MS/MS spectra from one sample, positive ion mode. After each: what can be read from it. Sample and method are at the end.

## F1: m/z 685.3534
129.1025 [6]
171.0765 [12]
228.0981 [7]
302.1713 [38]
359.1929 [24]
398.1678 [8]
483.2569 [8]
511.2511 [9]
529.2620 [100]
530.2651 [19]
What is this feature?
Low-mass fragments fit 171.0765 C7H11N2O3+. tR 2.0 min.

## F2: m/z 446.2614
110.0714 [39] = C5H8N3+
129.1023 [89]
132.1020 [53] = C6H14NO2+
171.1129 [49] = C8H15N2O2+
173.1287 [48] = C8H17N2O2+
201.1236 [100] = C9H17N2O3+
219.1344 [55] = C9H19N2O4+
229.1186 [57] = C10H17N2O4+
297.1558 [55] = C13H21N4O4+
315.1668 [88] = C13H23N4O5+
What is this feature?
Likely formula C19H35N5O7 ([M+H]+, ion C19H36N5O7+). Likely class: Polypeptides. A better scan would help confirm this. (p = 0.89). tR 2.0 min.

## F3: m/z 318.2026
114.0914 [3]
132.1020 [5] = C6H14NO2+
159.1130 [100] = C7H15N2O2+
160.1162 [5]
173.1286 [34] = C8H17N2O2+
187.1078 [23] = C8H15N2O3+
201.1234 [7] = C9H17N2O3+
Annotation?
Likely formula C14H27N3O5 ([M+H]+, ion C14H28N3O5+). Likely class: Carboxylic acids and derivatives. (p = 1.00). tR 2.0 min.
Structure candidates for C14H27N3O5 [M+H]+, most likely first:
- Ser-Val-Leu, CC(C)CC(NC(=O)C(NC(=O)C(N)CO)C(C)C)C(=O)O 25%
- Ser-Val-Ile, CCC(C)C(NC(=O)C(NC(=O)C(N)CO)C(C)C)C(=O)O 12%
- something else 63%

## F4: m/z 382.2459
110.0714 [19] = C5H8N3+
166.0613 [28] = C7H8N3O2+
173.1287 [11] = C8H17N2O2+
223.1556 [20] = C11H19N4O+
234.1240 [31] = C12H16N3O2+
251.1505 [100] = C12H19N4O2+
252.1541 [9]
269.1611 [54] = C12H21N4O3+
347.2081 [6] = C18H27N4O3+ loss of H2O + NH3
382.2452 [11] = precursor
What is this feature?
Tentatively CCC(C)C(N)C(=O)NC(Cc1cnc[nH]1)C(=O)NC(CC(C)C)C(=O)O or a related isomer (C18H31N5O4, [M+H]+). (p = 0.52). tR 2.1 min.

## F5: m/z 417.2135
129.1024 [13]
153.1024 [14] = C8H13N2O+
173.0923 [100] = C7H13N2O3+
187.0715 [9] = C7H11N2O4+
189.1234 [9] = C8H17N2O3+
201.1057 [19]
217.1338 [35] = C13H17N2O+
229.1009 [22] = C18H13+
245.1289 [15] = C14H17N2O2+
417.2172 [11] = precursor
Annotation?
Likely formula C21H28N4O5 ([M+H]+, ion C21H29N4O5+). A better scan would help confirm this. (p = 0.83). tR 2.1 min.
Structure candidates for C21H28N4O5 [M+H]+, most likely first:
- O=C(O)CNC(=O)C1CCCN1C(=O)C(Cc1ccccc1)NC(=O)C1CCCN1 42%
- something else 58%

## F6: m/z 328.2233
169.1336 [100] = C9H17N2O+
170.1368 [5]
183.1492 [27] = C10H19N2O+
197.1284 [53] = C10H17N2O2+
211.1441 [19] = C11H19N2O2+
215.1391 [97] = C10H19N2O3+
216.1427 [6]
229.1547 [29] = C11H21N2O3+ loss of C5H9NO
231.1703 [12] = C11H23N2O3+ loss of C5H7NO
328.2231 [21] = precursor
What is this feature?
Tentatively CCC(C)C(NC(=O)C1CCCN1C(=O)C(N)C(C)C)C(=O)O or a related isomer (C16H29N3O4, [M+H]+). (p = 0.52). tR 2.1 min.
Structure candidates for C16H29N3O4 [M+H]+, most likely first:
- Ile-Pro-Val, CCC(C)C(N)C(=O)N1CCCC1C(=O)NC(C(=O)O)C(C)C 28%
- Leu-Pro-Val, CC(C)CC(N)C(=O)N1CCCC1C(=O)NC(C(=O)O)C(C)C 14%
- Diprotin B, CC(C)CC(NC(=O)C1CCCN1C(=O)C(N)C(C)C)C(=O)O 8%
- CCC(C)C(NC(=O)C1CCCN1C(=O)C(N)C(C)C)C(=O)O 6%
- something else 44%

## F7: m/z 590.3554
129.1023 [6]
169.1337 [59] = C9H17N2O+
197.1286 [100] = C10H17N2O2+
215.1392 [11] = C10H19N2O3+
231.1705 [8] = C11H23N2O3+
263.1393 [35] = C14H19N2O3+
328.2234 [77] = C16H30N3O4+
329.2268 [9]
476.2832 [13]
477.2866 [7]
Annotation?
Likely formula C30H47N5O7 ([M+H]+, ion C30H48N5O7+). (p = 0.88). tR 2.1 min.

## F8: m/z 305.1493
112.0758 [100] = C6H10NO+
113.0792 [4]
128.1071 [5] = C7H14NO+
152.0320 [7]
208.0971 [16] = C11H14NO3+ loss of C5H7NO
259.1443 [10] = C15H19N2O2+ loss of CH2O2
263.1393 [25] = C14H19N2O3+ loss of C2H2O
264.1430 [9]
265.1162 [86]
305.1487 [40] = precursor
Which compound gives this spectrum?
Likely formula C16H20N2O4 ([M+H]+, ion C16H21N2O4+). (p = 0.76). tR 2.1 min.
Structure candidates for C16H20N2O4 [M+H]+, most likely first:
- CC(=O)N1CCCC1C(=O)NC(Cc1ccccc1)C(=O)O 22%
- something else 78%

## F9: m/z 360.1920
116.0707 [15] = C5H10NO2+
120.0808 [7] = C8H10N+
201.1235 [14] = C9H17N2O3+
217.1338 [100] = C13H17N2O+
218.1373 [8]
229.1185 [10] = C10H17N2O4+
243.1342 [6] = C11H19N2O4+
245.1287 [35] = C14H17N2O2+
263.1393 [58] = C14H19N2O3+ loss of C5H7NO
360.1921 [23] = precursor
Annotation?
[M+H]+ of C19H25N3O4; probably Pro-Phe-Pro, O=C(NC(Cc1ccccc1)C(=O)N1CCCC1C(=O)O)C1CCCN1 or a near isomer. Likely class: Polypeptides. (p = 0.72). tR 2.2 min.
Structure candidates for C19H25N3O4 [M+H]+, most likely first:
- Pro-Phe-Pro, O=C(NC(Cc1ccccc1)C(=O)N1CCCC1C(=O)O)C1CCCN1 72%
- Phe-Pro-Pro, NC(Cc1ccccc1)C(=O)N1CCCC1C(=O)N1CCCC1C(=O)O 8%
- something else 20%

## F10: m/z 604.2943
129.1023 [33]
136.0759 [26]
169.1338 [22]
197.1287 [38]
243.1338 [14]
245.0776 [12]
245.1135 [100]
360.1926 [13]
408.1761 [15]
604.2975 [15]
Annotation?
Low-mass fragments fit 169.1338 C9H17N2O+, 136.0759 C8H10NO+. Possible markers: 136.0759 (tyrosine immonium). Candidate ion formulas, none certain: C24H42N7O11+ (100% of fragment height). tR 2.2 min.

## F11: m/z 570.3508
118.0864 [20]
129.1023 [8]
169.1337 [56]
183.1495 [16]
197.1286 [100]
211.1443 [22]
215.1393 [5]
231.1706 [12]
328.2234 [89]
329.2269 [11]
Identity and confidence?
Low-mass fragments fit 169.1337 C9H17N2O+, 118.0864 C5H12NO2+. Candidate ion formulas, none certain: C27H48N5O8+ (94% of fragment height). tR 2.2 min.

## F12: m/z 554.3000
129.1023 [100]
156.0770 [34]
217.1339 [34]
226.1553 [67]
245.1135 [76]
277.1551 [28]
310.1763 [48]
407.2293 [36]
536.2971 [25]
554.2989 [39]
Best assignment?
Low-mass fragments fit 156.0770 C6H10N3O2+. tR 2.2 min.

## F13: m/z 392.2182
120.0809 [5] = C8H10N+
136.0758 [5] = C8H10NO+
165.0549 [6] = C9H9O3+
166.0865 [4] = C9H12NO2+
182.0814 [10] = C9H12NO3+
183.1494 [22] = C10H19N2O+
211.1443 [14] = C11H19N2O2+
279.1342 [100] = C14H19N2O4+
280.1377 [10]
392.2181 [8] = precursor
Annotation?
Tentatively Ile-Pro-Tyr, CCC(C)C(N)C(=O)N1CCCC1C(=O)NC(Cc1ccc(O)cc1)C(=O)O or a related isomer (C20H29N3O5, [M+H]+). Likely class: Carboxylic acids and derivatives. (p = 0.52). tR 2.2 min.
Structure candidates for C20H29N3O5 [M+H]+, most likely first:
- Ile-Pro-Tyr, CCC(C)C(N)C(=O)N1CCCC1C(=O)NC(Cc1ccc(O)cc1)C(=O)O 16%
- Leu-Pro-Tyr, CC(C)CC(N)C(=O)N1CCCC1C(=O)NC(Cc1ccc(O)cc1)C(=O)O 11%
- something else 73%

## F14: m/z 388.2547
129.1023 [9]
132.1020 [4]
133.0860 [100] = C6H13O3+ (piece *CCOCCOCCO)
134.0893 [3]
177.1123 [30] = C8H17O4+ (piece *CCOCCOCCOCCO)
221.1385 [4]
276.1674 [4]
283.1754 [5] = C12H27O7+ (piece *OCCOCCOCCOCCOCCOCCO)
327.2016 [5] = C14H31O8+ (piece *OCCOCCOCCOCCOCCOCCOCCO)
371.2278 [22] = C16H35O9+ loss of NH3
Which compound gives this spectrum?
[M+NH4]+ of C16H34O9, probably Octaethylene glycol, OCCOCCOCCOCCOCCOCCOCCOCCO. Likely class: Organooxygen compounds. (p = 0.90). tR 2.2 min.
Structure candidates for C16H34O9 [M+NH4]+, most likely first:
- Octaethylene glycol, OCCOCCOCCOCCOCCOCCOCCOCCO 90%
- something else 10%

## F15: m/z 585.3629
129.1023 [14]
199.1077 [10] = C9H15N2O3+
227.1028 [51] = C10H15N2O4+
243.1342 [7] = C11H19N2O4+
261.1446 [5] = C11H21N2O5+
340.1865 [5] = C16H26N3O5+
358.1975 [100] = C16H28N3O6+
359.2009 [13]
457.2655 [4] = C21H37N4O7+
585.3636 [14] = precursor
Identity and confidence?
Ion formula probably C27H49N6O8+. (p = 0.75). tR 2.3 min.

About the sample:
Organism or sample type: Pseudomonas sp. OV529
Instrument: Q Exactive
Run details: strain: Pseudomonas sp. OV529; extract: methanol-water (1:1); method: C18 reverse phase, positive mode, Q Exactive; material: culture supernatant; medium: R2A
Data set: Populus trees 153 microbial isolates
Repository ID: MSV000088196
